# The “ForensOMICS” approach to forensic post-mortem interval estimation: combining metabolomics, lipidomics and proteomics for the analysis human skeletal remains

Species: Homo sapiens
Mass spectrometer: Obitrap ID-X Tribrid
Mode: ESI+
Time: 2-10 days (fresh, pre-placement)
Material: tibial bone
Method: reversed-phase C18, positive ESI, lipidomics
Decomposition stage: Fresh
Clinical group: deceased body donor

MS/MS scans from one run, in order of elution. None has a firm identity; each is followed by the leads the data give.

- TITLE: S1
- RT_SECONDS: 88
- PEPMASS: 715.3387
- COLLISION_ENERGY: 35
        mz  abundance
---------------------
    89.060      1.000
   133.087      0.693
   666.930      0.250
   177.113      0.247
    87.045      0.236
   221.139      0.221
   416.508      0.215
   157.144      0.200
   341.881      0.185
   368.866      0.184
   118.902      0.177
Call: Fragments with one fitting formula: 157.144 C7H17N4+, 89.060 C4H9O2+, 87.045 C4H7O2+. Often a marker: 89.060 (polyethylene glycol unit); isomers are possible.

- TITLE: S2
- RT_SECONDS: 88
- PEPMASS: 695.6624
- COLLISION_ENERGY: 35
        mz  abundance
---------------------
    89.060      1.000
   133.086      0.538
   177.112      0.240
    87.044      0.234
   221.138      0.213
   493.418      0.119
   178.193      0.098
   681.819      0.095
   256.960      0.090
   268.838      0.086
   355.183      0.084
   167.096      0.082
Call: Fragments with one fitting formula: 89.060 C4H9O2+, 87.044 C4H7O2+. Often a marker: 89.060 (polyethylene glycol unit); isomers are possible.

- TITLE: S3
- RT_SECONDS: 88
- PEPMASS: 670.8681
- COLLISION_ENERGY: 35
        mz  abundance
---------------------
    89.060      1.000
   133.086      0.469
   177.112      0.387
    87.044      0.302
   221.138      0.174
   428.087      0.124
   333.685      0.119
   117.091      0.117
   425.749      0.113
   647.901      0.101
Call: Fragments with one fitting formula: 89.060 C4H9O2+, 87.044 C4H7O2+. Often a marker: 89.060 (polyethylene glycol unit); isomers are possible.

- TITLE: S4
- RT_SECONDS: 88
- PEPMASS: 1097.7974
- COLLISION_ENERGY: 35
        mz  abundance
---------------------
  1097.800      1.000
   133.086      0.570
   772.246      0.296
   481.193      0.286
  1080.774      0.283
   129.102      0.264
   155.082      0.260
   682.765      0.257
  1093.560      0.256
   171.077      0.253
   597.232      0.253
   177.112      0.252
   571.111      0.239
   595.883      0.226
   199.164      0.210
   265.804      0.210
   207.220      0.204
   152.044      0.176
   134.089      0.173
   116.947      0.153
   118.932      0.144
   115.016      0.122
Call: Precursor loses NH3 to 1080.774. Fragments with one fitting formula: 129.102 C6H13N2O+.

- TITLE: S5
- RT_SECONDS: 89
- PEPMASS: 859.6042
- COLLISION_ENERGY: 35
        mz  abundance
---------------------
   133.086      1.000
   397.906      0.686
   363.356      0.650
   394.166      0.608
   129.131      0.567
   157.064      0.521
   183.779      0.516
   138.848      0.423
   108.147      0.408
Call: Ion formula probably C52H84NaO8+. This ion alone may not settle the call. Some main peaks are unassigned, so the spectrum may be mixed.

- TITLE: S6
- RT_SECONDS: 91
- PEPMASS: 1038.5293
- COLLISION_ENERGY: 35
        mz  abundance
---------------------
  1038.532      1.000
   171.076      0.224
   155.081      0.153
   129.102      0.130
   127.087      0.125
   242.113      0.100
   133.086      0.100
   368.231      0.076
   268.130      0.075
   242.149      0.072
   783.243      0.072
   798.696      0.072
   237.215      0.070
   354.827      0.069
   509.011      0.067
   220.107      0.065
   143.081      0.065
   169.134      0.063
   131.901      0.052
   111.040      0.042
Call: Fragments with one fitting formula: 169.134 C9H17N2O+, 155.081 C7H11N2O2+, 143.081 C6H11N2O2+, 127.087 C6H11N2O+.

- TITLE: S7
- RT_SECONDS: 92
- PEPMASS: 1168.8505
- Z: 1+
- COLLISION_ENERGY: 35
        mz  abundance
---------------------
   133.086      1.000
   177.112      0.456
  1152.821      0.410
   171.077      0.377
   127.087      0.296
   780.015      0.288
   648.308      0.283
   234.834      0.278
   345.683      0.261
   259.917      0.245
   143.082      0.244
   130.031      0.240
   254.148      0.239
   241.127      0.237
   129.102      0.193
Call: Fragments with one fitting formula: 143.082 C6H11N2O2+, 129.102 C6H13N2O+, 127.087 C6H11N2O+.

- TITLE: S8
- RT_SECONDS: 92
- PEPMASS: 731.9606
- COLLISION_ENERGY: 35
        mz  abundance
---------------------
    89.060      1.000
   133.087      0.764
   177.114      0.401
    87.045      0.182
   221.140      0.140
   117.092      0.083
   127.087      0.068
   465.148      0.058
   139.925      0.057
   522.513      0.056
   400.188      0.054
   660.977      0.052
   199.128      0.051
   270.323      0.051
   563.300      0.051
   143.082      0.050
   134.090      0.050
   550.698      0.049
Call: Fragments with one fitting formula: 127.087 C6H11N2O+, 117.092 C6H13O2+, 89.060 C4H9O2+, 87.045 C4H7O2+. Often a marker: 89.060 (polyethylene glycol unit); isomers are possible. The spectrum may be mixed.

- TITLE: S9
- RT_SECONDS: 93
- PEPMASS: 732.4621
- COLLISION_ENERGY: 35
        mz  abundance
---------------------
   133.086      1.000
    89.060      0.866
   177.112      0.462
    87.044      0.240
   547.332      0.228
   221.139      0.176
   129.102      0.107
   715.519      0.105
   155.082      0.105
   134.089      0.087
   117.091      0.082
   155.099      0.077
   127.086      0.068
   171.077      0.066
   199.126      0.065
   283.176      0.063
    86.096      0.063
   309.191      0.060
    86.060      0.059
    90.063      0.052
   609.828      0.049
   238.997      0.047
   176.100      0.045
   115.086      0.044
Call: Fragments with one fitting formula: 155.082 C7H11N2O2+, 129.102 C6H13N2O+, 127.086 C6H11N2O+, 117.091 C6H13O2+, 89.060 C4H9O2+, 87.044 C4H7O2+, 86.096 C5H12N+, 86.060 C4H8NO+. Often a marker: 89.060 (polyethylene glycol unit); isomers are possible. The spectrum may be mixed.

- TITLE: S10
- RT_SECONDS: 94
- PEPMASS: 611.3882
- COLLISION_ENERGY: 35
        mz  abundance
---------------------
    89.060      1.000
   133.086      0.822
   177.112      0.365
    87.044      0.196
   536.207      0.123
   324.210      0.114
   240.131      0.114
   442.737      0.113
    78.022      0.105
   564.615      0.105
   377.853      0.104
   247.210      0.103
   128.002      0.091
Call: Fragments with one fitting formula: 89.060 C4H9O2+, 87.044 C4H7O2+. Often a marker: 89.060 (polyethylene glycol unit); isomers are possible.

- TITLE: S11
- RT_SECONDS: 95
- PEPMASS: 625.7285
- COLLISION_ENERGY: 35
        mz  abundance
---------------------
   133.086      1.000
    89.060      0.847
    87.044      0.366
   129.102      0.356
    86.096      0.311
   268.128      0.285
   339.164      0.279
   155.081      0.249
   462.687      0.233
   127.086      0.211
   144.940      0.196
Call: Fragments with one fitting formula: 155.081 C7H11N2O2+, 129.102 C6H13N2O+, 89.060 C4H9O2+, 87.044 C4H7O2+, 86.096 C5H12N+. Often a marker: 89.060 (polyethylene glycol unit), 86.096 (leucine or isoleucine immonium); isomers are possible.

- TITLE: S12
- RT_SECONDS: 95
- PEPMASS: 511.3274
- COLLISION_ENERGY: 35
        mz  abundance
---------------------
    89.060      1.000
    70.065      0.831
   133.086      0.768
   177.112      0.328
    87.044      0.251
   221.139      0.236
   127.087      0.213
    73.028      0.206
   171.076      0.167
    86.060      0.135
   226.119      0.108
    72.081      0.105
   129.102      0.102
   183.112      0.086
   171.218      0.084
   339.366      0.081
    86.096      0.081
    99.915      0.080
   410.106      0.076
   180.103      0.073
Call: Fragments with one fitting formula: 171.076 C7H11N2O3+, 129.102 C6H13N2O+, 127.087 C6H11N2O+, 89.060 C4H9O2+, 87.044 C4H7O2+, 86.096 C5H12N+, 86.060 C4H8NO+, 73.028 C3H5O2+, 72.081 C4H10N+, 70.065 C4H8N+. Often a marker: 89.060 (polyethylene glycol unit), 70.065 (proline immonium); isomers are possible.

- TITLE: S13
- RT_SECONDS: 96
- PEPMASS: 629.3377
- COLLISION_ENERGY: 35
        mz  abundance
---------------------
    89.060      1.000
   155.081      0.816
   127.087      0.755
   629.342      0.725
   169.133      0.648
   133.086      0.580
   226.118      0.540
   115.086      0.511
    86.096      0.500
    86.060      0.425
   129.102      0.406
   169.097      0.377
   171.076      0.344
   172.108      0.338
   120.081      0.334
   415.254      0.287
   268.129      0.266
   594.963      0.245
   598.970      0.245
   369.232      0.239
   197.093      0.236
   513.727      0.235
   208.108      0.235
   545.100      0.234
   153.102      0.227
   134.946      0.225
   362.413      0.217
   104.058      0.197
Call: Fragments with one fitting formula: 171.076 C7H11N2O3+, 169.133 C9H17N2O+, 153.102 C8H13N2O+, 127.087 C6H11N2O+, 120.081 C8H10N+, 115.086 C5H11N2O+, 89.060 C4H9O2+, 86.096 C5H12N+, 86.060 C4H8NO+. Often a marker: 120.081 (phenylalanine immonium), 89.060 (polyethylene glycol unit), 86.096 (leucine or isoleucine immonium); isomers are possible.

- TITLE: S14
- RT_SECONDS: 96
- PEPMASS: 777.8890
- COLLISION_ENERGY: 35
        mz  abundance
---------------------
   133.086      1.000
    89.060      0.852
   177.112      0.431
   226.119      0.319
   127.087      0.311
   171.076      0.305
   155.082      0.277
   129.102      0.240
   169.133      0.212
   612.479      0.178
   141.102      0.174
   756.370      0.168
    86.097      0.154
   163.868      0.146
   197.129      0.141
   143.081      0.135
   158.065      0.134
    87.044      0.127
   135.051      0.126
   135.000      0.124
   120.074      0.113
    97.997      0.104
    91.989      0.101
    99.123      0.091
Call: Fragments with one fitting formula: 171.076 C7H11N2O3+, 143.081 C6H11N2O2+, 141.102 C7H13N2O+, 129.102 C6H13N2O+, 127.087 C6H11N2O+, 89.060 C4H9O2+, 87.044 C4H7O2+, 86.097 C5H12N+. Often a marker: 89.060 (polyethylene glycol unit), 86.097 (leucine or isoleucine immonium); isomers are possible.

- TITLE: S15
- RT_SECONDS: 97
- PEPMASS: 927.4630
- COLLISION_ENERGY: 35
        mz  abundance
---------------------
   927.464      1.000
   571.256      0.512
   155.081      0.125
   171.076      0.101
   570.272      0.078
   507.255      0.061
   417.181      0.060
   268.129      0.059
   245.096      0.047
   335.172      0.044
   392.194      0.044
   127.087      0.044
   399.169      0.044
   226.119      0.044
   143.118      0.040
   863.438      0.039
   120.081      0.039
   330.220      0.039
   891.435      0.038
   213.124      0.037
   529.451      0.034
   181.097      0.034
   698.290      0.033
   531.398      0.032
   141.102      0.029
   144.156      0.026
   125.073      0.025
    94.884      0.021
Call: Fragments with one fitting formula: 155.081 C7H11N2O2+, 141.102 C7H13N2O+, 127.087 C6H11N2O+, 120.081 C8H10N+.
